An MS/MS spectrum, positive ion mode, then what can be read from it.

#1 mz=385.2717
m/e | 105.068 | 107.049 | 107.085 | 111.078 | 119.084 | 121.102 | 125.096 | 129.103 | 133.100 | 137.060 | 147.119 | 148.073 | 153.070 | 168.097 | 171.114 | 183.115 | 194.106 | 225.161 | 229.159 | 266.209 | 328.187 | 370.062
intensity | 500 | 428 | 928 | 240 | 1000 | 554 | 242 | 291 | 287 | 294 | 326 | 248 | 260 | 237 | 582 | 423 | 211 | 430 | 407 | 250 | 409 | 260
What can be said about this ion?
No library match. Ranked ion formulas (unconfirmed): C23H38NaO3+, score 0.22. Elutes at 10.8 min.

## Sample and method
Organism: Oldenlandia diffusa
Mass spectrometer: 6545 Q-TOF LC/MS
Study design: Herbal medicine extract of Oldenlandia diffusa (BHSSC) was prepared with 50% ethanol and profiled by LC-Q-TOF in positive ion mode. Five replicate data-dependent acquisition runs are provided with no comparison groups.
Preparation in this study: 50% ethanol extract; LC-Q-TOF (Agilent 6545), positive ion mode, data-dependent acquisition.
Sample: material: herbal medicine (traditional Chinese medicine) extract; extract: 50% ethanol
Study: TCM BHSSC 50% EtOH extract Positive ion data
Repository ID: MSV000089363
